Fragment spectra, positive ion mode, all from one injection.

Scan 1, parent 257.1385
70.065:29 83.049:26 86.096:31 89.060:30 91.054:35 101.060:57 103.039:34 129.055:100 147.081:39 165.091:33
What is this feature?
Low-mass fragments fit 103.039 C4H7O3+, 91.054 C7H7+, 89.060 C4H9O2+, 86.096 C5H12N+, 83.049 C5H7O+, 70.065 C4H8N+. Often a marker: 91.054 (benzyl or tropylium), 89.060 (polyethylene glycol unit), 86.096 (leucine or isoleucine immonium); isomers are possible. Formula: undetermined. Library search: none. tR 1.7 min.

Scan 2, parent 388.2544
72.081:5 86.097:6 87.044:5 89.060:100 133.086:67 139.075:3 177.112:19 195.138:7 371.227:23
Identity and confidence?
Likely Octaethylene glycol, OCCOCCOCCOCCOCCOCCOCCOCCO (C16H34O9, [M+NH4]+). Class: Organooxygen compounds. (p = 0.89). tR 1.8 min.
Structure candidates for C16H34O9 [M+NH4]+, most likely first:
- Octaethylene glycol, OCCOCCOCCOCCOCCOCCOCCOCCO (0.89)
- none of these (0.11)
Peaks:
- 371.227 C16H35O9+ loss of NH3
- 195.138 C12H19O2+
- 177.112 C8H17O4+
- 133.086 C6H13O3+
- 89.060 C4H9O2+
- 87.044 C4H7O2+

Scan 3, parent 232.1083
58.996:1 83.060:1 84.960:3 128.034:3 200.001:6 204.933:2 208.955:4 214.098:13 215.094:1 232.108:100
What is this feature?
Best ion formula, uncertain: C12H14N3O2+. tR 1.8 min.

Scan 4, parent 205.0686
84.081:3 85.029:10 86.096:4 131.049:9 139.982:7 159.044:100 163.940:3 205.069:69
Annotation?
Best ion formula, uncertain: C6H14NaO6+. A better scan would help confirm this. tR 1.8 min.

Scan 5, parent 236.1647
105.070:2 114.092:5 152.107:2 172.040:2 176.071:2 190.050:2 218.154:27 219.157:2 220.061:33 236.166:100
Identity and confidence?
The ion is C14H22NO2+. tR 1.8 min.

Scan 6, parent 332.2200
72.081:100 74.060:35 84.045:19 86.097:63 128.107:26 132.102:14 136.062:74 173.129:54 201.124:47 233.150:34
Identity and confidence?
Low-mass fragments fit 86.097 C5H12N+, 84.045 C4H6NO+, 74.060 C3H8NO+, 72.081 C4H10N+. Often a marker: 86.097 (leucine or isoleucine immonium), 84.045 (glutamate or glutamine fragment); isomers are possible. Formula: undetermined. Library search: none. tR 1.8 min.

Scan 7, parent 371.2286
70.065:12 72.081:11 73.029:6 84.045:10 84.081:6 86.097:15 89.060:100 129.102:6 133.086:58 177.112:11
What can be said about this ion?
Low-mass fragments fit 89.060 C4H9O2+, 86.097 C5H12N+, 84.081 C5H10N+, 84.045 C4H6NO+, 73.029 C3H5O2+, 72.081 C4H10N+, 70.065 C4H8N+. Often a marker: 89.060 (polyethylene glycol unit); isomers are possible. Candidate ion formulas, none certain: C17H31N4O5+ (96% of fragment height). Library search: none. tR 1.8 min.

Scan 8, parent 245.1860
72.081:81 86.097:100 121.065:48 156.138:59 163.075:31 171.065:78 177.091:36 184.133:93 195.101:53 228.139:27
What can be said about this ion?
Best ion formula, uncertain: C12H25N2O3+. Class: Carboxylic acids and derivatives. (p = 0.68). tR 1.8 min.
Peaks:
- 184.133 C10H18NO2+ loss of C2H7NO
- 156.138 C9H18NO+ loss of C3H7NO2
- 121.065 C8H9O+
- 86.097 C5H12N+
- 72.081 C4H10N+

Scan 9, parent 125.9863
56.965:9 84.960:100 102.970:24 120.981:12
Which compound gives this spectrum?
Reads as calcium adduct ion (CaC3H4NO2+). (p = 0.65). tR 1.8 min.

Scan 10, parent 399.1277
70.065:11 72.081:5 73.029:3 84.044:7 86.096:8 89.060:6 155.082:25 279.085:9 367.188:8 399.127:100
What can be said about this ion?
Tentatively Riboflavin, Cc1cc2nc3c(=O)[nH]c(=O)nc-3n(CC(O)C(O)C(O)CO)c2cc1C (C17H20N4O6, [M+Na]+). Another ion of the same compound would help confirm this. (p = 0.70). tR 1.8 min.
Peaks:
- 399.127 C17H20N4NaO6+ (precursor)
- 155.082 C7H11N2O2+
- 89.060 C4H9O2+
- 86.096 C5H12N+
- 84.044 C4H6NO+
- 73.029 C3H5O2+
- 72.081 C4H10N+
- 70.065 C4H8N+

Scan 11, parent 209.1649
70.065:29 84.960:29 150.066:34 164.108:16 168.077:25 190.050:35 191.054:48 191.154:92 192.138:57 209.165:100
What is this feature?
Tentatively Ammodendrine, CC(=O)N1C=C(C2CCCCN2)CCC1 (C12H20N2O, [M+H]+). tR 1.8 min.

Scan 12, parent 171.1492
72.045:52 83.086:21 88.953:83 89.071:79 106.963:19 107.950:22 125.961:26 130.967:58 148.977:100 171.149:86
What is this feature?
C9H19N2O+; most likely C9H18N2O as [M+H]+. No structure assigned. Some main peaks are unassigned, so the spectrum may be mixed. tR 1.8 min.

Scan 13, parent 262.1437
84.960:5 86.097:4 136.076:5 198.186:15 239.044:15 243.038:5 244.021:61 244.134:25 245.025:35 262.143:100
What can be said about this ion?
The ion is C15H20NO3+. A better scan would help confirm this. tR 1.9 min.

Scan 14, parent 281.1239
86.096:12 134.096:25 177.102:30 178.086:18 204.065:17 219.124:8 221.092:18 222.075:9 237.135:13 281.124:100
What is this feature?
Neutral losses: CO2 to 237.135. Candidate ion formulas, none certain: C12H17N4O4+ (88% of fragment height). The first would be C12H16N4O4 as [M+H]+. If C12H17N4O4+: fragments: 237.135 C11H17N4O2+, 221.092 C11H13N2O3+, 219.124 C11H15N4O+, 204.065 C11H10NO3+, 178.086 C10H12NO2+, 177.102 C10H13N2O+, 134.096 C9H12N+, 86.096 C5H12N+. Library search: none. tR 1.9 min.

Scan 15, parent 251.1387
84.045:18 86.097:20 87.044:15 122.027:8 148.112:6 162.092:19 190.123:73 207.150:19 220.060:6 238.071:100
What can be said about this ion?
C13H19N2O3+; most likely C13H18N2O3 as [M+H]+. No structure assigned. (p = 0.76). tR 1.9 min.
Peaks:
- 207.150 C12H19N2O+ loss of CO2
- 190.123 C12H16NO+ loss of CH3NO2
- 162.092 C10H12NO+ loss of C3H7NO2
- 148.112 C10H14N+
- 87.044 C4H7O2+
- 86.097 C5H12N+
- 84.045 C4H6NO+

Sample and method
Source given for the study: environmental samples
MS platform: Q Exactive
Preparation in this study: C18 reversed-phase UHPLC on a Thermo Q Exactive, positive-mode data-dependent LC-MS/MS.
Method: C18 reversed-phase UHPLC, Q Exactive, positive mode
Data set: EMP 500 Metabolomics
MassIVE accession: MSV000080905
